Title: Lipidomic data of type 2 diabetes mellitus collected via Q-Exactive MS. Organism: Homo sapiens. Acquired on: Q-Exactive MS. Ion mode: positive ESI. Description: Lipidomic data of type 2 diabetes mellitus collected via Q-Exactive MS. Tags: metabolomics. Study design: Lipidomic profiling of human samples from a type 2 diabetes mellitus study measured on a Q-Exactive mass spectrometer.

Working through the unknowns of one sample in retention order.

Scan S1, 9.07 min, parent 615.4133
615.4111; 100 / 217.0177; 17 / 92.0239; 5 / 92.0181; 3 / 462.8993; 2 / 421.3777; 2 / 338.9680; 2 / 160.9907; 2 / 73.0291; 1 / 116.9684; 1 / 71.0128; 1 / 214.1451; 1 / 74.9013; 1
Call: Composition C37H56N2NaO4+; not identified further. Another ion of the same compound would help confirm this.

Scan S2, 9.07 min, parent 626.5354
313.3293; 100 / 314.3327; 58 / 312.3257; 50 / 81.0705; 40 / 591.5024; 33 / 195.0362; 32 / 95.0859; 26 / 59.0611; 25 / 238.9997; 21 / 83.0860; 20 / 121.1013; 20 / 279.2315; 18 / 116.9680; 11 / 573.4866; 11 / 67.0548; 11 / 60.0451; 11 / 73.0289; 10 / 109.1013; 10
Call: Best ion formula, uncertain: C37H72NO6+. This spectrum alone may not be enough to confirm it.

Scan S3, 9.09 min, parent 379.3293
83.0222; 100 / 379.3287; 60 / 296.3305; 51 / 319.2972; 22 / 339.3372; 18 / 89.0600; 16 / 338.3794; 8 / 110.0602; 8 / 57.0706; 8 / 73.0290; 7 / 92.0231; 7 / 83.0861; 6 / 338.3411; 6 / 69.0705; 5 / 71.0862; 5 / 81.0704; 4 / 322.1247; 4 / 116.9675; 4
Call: Low-mass fragments fit 110.0602 C6H8NO+, 89.0600 C4H9O2+, 83.0861 C6H11+, 73.0290 C3H5O2+, 69.0705 C5H9+. Formula: undetermined. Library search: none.

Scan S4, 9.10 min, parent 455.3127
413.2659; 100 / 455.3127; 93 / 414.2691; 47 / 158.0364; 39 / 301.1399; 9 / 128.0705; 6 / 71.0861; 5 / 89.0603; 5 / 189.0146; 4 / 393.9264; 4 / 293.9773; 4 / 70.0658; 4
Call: Best ion formula, uncertain: C27H44NaO4+. Estimated probability 0.58.
Structure candidates for C27H44O4 [M+Na]+, most likely first: 1-O-hexadecyl 2-O-propan-2-yl benzene-1,2-dicarboxylate, CCCCCCCCCCCCCCCCOC(=O)c1ccccc1C(=O)OC(C)C 0.29 | none of these 0.71
Annotated peaks: m/z 455.3127 precursor | m/z 413.2659 C24H38NaO4+ | m/z 158.0364 C10H6O2+• | m/z 71.0861 C5H11+

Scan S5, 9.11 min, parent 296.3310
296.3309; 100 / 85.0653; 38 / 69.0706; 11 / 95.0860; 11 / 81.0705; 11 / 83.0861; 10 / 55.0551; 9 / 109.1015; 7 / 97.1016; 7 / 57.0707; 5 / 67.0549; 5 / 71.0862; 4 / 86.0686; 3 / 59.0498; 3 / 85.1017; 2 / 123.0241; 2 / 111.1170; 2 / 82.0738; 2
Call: Composition C20H42N+; not identified further. A better scan would help confirm this. Estimated probability 0.95.
Annotated peaks: m/z 296.3309 precursor | m/z 111.1170 C8H15+ | m/z 109.1015 C8H13+ | m/z 97.1016 C7H13+ | m/z 95.0860 C7H11+ | m/z 85.1017 C6H13+ | m/z 83.0861 C6H11+ | m/z 81.0705 C6H9+ | m/z 71.0862 C5H11+ | m/z 69.0706 C5H9+ | m/z 67.0549 C5H7+ | m/z 57.0707 C4H9+ | m/z 55.0551 C4H7+

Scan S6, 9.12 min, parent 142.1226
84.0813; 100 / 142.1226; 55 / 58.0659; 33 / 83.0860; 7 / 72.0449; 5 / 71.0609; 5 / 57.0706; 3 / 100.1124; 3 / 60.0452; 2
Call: Ion C8H16NO+, likely [M+H]+ of C8H15NO; structure open. Estimated probability 0.72.
Annotated peaks: m/z 142.1226 precursor | m/z 84.0813 C5H10N+ | m/z 83.0860 C6H11+ | m/z 72.0449 C3H6NO+ | m/z 58.0659 C3H8N+

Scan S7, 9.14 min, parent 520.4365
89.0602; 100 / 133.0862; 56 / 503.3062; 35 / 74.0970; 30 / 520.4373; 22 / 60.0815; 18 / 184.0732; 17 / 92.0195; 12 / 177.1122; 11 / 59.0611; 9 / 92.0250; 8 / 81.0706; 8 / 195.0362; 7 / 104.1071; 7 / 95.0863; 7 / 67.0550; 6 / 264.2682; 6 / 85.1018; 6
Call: Low-mass fragments fit 133.0862 C6H13O3+, 104.1071 C5H14NO+, 92.0250 C4H2N3+, 89.0602 C4H9O2+, 85.1018 C6H13+, 74.0970 C4H12N+. Formula: undetermined. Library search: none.

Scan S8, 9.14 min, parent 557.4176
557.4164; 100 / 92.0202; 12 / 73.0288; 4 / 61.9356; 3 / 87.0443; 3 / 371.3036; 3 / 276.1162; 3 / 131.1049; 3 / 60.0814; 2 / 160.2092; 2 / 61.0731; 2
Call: Low-mass fragments fit 87.0443 C4H7O2+, 73.0288 C3H5O2+, 60.0814 C3H10N+. Formula: undetermined. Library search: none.
